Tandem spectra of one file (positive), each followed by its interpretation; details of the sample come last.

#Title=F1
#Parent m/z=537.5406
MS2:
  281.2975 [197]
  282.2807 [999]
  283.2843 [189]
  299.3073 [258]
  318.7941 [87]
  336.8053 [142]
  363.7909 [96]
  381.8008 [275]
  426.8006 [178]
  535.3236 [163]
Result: Assigned ions: 299.3073 C18H39N2O+, 282.2807 C18H36NO+, 281.2975 C18H37N2+. Tentatively N-[2-(hexadecanoylamino)ethyl]hexadecanamide, CCCCCCCCCCCCCCCC(=O)NCCNC(=O)CCCCCCCCCCCCCCC or a related isomer (C34H68N2O2, [M+H]+). Likely class: Fatty Acyls. Retention 11.3 min.
Candidates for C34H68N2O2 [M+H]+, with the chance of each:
0.65 N-[2-(hexadecanoylamino)ethyl]hexadecanamide, CCCCCCCCCCCCCCCC(=O)NCCNC(=O)CCCCCCCCCCCCCCC
0.35 none of these

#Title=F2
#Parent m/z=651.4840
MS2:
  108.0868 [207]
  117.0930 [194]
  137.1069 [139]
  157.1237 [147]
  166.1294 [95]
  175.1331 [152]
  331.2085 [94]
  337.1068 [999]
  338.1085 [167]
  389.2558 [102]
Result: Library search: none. Formula: undetermined. Low-mass fragments fit 117.0930 C6H13O2+. Retention 11.2 min.

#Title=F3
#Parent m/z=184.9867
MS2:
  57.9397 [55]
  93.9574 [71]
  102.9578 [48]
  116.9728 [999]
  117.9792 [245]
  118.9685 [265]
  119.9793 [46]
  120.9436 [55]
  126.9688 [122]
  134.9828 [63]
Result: Likely inorganic or metal-containing ion. Retention 11.8 min.

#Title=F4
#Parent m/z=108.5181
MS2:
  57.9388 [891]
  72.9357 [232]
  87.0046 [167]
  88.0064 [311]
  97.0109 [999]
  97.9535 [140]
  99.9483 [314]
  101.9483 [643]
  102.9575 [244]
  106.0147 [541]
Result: Likely inorganic or metal-containing ion. This scan alone may not settle the call. Retention 12.2 min.

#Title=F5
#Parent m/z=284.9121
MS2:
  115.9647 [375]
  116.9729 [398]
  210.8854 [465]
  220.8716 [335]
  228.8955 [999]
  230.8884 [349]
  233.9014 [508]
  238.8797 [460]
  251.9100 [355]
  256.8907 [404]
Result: Likely inorganic or metal-containing ion. Retention 11.4 min.

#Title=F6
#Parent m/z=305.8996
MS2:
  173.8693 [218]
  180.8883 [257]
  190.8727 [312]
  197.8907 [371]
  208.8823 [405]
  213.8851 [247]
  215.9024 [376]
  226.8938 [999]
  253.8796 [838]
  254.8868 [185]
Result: Likely inorganic or metal-containing ion. Retention 12.4 min.

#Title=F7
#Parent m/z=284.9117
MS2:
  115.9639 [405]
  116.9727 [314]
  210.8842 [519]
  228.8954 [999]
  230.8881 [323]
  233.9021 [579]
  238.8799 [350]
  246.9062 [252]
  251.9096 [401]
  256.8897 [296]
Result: Likely inorganic or metal-containing ion. Retention 11.9 min.

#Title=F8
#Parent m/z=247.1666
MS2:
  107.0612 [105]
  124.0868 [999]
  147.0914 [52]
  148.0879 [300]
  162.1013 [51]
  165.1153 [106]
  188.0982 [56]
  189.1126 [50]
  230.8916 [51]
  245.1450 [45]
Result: Main product ions: 165.1153 C8H13N4+, 148.0879 C8H10N3+, 124.0868 C6H10N3+. Tentative composition C12H19N6+. Retention 12.2 min.

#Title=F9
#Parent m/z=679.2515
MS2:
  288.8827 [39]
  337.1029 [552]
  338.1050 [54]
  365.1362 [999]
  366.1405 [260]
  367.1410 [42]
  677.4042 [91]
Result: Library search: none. Formula candidates: C38H40NaO10+ (score 0.13, explains 84%). Retention 12.0 min.

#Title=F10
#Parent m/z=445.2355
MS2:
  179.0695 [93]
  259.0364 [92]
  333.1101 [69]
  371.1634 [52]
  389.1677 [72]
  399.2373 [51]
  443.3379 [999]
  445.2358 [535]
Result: Fragments: 389.1677 C16H31NaO7P+, 371.1634 C16H29NaO6P+, 333.1101 C12H23NaO7P+, 259.0364 C8H13NaO6P+. Tentative composition C20H39NaO7P+. Some main peaks are unassigned, so the spectrum may be mixed. Retention 11.7 min.

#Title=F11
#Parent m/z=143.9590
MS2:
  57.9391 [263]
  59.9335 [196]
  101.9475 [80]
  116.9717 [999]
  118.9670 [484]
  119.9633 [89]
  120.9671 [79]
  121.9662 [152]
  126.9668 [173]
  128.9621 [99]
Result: Likely inorganic or metal-containing ion. Retention 12.2 min.

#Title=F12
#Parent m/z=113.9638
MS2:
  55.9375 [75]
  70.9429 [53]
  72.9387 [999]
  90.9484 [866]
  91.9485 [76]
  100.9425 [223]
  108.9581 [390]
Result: Likely inorganic or metal-containing ion. Retention 12.4 min.

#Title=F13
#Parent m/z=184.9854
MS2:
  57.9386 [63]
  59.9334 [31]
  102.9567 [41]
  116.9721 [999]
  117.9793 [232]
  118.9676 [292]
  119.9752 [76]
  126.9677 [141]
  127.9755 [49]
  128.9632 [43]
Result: Likely inorganic or metal-containing ion. Retention 12.2 min.

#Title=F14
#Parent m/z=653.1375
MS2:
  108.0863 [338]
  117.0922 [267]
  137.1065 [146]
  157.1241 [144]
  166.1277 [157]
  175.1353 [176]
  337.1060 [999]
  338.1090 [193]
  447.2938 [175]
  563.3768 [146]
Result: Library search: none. Formula: undetermined. Retention 11.1 min.

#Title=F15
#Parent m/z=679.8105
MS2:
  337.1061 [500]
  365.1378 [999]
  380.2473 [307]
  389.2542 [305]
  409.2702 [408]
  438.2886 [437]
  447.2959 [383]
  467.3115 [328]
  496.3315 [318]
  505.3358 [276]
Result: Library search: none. Formula: undetermined. Retention 11.4 min.

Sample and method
Source: Homo sapiens
Mass spectrometer: maXis
Study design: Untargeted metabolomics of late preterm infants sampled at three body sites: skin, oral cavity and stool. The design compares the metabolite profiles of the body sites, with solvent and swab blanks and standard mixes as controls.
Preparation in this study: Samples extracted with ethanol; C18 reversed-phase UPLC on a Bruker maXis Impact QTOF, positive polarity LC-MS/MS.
Method: C18 RP-UPLC maXis Impact positive mode
Material: skin swab
Clinical group: healthy late preterm infant
Repository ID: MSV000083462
